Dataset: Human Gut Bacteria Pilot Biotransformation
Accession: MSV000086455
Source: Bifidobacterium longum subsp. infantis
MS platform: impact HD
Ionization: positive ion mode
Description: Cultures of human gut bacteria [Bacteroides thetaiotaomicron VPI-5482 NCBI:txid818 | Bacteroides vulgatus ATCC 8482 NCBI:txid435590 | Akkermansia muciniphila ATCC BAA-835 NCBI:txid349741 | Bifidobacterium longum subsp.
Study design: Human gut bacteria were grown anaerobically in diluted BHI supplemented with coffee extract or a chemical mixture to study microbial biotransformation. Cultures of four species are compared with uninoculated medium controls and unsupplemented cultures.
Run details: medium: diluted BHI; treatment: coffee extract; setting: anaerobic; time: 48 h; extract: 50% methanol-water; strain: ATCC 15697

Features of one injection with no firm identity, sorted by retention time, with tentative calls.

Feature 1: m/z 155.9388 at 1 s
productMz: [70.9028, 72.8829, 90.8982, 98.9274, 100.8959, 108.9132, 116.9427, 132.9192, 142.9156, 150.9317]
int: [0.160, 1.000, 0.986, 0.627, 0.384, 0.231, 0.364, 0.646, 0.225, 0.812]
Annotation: Likely inorganic or metal-containing ion.

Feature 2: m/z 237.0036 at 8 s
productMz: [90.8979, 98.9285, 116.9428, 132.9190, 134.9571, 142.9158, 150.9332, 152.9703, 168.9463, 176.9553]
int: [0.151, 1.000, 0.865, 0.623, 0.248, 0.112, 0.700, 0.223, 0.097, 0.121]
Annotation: Likely inorganic or metal-containing ion.

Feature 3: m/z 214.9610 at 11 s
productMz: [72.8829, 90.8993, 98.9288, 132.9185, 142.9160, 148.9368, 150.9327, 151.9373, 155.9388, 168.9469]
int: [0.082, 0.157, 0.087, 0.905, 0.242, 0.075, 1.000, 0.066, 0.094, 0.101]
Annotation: Likely inorganic or metal-containing ion.

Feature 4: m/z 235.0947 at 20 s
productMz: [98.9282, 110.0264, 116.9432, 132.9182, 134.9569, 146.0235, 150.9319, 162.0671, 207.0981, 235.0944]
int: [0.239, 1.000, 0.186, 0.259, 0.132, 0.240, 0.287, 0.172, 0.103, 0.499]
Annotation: Neutral losses: CO to 207.0981.

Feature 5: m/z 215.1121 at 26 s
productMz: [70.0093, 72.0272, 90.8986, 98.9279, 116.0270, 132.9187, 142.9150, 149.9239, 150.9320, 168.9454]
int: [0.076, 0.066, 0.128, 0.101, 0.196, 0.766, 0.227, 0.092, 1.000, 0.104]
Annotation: Likely inorganic or metal-containing ion.

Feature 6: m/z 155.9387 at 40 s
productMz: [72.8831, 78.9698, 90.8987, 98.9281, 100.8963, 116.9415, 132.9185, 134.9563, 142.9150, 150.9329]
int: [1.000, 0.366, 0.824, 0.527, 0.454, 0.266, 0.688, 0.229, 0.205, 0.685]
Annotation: Likely inorganic or metal-containing ion.

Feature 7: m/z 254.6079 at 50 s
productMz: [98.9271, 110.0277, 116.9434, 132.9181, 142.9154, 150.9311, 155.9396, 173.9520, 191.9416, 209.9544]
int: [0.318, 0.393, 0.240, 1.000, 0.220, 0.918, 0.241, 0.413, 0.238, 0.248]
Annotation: Likely inorganic or metal-containing ion.

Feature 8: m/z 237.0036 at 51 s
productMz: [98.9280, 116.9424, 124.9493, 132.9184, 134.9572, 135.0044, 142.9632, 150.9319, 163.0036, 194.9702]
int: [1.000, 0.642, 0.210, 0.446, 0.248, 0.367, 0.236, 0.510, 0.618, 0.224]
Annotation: Likely inorganic or metal-containing ion.

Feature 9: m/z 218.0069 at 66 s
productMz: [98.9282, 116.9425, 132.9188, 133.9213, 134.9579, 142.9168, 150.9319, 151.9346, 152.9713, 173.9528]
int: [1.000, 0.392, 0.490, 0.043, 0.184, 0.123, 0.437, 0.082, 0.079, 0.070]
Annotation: Likely inorganic or metal-containing ion.

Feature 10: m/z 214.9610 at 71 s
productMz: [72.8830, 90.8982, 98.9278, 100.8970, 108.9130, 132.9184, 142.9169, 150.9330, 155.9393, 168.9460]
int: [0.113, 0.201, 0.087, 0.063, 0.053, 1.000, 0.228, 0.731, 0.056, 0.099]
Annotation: Likely inorganic or metal-containing ion.

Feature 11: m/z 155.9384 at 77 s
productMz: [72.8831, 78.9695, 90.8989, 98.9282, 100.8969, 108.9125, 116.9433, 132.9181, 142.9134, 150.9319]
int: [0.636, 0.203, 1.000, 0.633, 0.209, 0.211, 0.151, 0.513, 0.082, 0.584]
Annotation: Likely inorganic or metal-containing ion.

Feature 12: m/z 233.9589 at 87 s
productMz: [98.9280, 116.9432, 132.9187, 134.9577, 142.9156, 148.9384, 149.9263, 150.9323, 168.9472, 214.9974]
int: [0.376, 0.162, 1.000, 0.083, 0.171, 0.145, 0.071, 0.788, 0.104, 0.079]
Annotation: Likely inorganic or metal-containing ion.

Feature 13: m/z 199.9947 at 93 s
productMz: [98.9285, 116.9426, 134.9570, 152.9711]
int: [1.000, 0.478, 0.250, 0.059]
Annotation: Likely inorganic or metal-containing ion.

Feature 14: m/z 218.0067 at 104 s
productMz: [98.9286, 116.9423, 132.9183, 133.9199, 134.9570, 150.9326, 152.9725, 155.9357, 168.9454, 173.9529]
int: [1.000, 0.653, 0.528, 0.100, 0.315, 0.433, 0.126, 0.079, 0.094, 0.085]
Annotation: Likely inorganic or metal-containing ion.

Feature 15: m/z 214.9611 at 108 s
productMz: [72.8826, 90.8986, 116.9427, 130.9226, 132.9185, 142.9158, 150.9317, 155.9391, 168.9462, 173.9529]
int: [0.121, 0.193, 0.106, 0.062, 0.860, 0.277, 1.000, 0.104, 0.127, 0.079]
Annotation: Likely inorganic or metal-containing ion.

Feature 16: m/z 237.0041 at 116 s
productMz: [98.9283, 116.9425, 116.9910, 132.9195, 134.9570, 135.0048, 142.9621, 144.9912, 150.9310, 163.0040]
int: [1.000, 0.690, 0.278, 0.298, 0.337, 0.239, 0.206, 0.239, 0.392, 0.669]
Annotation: Likely inorganic or metal-containing ion.

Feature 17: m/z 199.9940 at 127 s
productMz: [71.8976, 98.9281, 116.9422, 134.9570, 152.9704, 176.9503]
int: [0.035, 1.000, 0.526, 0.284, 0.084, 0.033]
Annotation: Likely inorganic or metal-containing ion.

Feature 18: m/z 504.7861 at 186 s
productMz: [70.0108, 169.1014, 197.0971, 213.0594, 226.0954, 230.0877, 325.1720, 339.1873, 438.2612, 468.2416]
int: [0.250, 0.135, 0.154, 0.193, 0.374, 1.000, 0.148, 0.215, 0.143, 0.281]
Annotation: Not annotated.

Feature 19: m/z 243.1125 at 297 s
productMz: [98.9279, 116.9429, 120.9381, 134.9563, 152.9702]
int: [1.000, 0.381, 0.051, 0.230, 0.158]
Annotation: Likely inorganic or metal-containing ion.

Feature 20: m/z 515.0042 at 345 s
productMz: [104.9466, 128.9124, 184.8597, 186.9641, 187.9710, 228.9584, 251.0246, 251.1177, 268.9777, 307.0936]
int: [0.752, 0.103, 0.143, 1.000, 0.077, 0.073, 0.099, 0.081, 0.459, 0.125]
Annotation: Likely inorganic or metal-containing ion.

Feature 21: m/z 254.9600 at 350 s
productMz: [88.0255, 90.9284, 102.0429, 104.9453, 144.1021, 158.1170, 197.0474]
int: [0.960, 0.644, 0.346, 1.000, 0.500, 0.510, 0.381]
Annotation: Likely inorganic or metal-containing ion. This scan alone may not settle the call.

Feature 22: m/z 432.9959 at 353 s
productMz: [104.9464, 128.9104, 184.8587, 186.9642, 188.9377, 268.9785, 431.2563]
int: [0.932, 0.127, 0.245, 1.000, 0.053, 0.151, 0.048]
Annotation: Likely inorganic or metal-containing ion.

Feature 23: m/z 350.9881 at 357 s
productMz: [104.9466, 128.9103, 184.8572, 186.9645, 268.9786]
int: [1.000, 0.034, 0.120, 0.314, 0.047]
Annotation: Likely inorganic or metal-containing ion.

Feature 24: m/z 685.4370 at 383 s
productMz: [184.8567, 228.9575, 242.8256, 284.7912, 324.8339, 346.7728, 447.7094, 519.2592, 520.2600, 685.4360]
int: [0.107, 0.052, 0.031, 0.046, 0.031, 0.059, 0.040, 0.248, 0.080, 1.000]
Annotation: Best ion formula, uncertain: C42H63NaO4P+. This ion alone may not settle the call.

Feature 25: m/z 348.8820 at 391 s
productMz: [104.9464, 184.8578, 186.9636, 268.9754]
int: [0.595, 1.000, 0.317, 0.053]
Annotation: Likely inorganic or metal-containing ion.

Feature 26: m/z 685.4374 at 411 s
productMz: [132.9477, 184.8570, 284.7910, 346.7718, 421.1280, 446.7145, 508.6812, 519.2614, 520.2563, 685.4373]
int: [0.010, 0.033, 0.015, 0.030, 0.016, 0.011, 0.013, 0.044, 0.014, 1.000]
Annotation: Best ion formula, uncertain: C42H63NaO4P+. This ion alone may not settle the call.

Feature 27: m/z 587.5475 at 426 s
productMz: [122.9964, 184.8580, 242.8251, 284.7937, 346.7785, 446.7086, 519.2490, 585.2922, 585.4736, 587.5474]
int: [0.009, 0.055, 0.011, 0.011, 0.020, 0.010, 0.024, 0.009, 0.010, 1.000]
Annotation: Likely inorganic or metal-containing ion.

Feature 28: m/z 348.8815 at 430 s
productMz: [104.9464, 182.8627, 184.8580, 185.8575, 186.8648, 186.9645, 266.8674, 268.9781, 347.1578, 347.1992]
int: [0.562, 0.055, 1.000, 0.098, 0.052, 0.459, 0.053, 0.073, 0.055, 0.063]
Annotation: Likely inorganic or metal-containing ion.

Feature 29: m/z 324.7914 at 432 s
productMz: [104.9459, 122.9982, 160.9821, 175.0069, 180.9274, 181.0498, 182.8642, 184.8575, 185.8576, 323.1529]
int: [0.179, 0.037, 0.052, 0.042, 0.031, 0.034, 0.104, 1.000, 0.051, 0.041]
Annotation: Likely inorganic or metal-containing ion.

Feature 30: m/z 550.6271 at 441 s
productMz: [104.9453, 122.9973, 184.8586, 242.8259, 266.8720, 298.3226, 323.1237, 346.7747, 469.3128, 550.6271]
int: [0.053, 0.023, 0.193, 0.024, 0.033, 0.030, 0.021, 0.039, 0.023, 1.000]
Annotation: Likely inorganic or metal-containing ion.
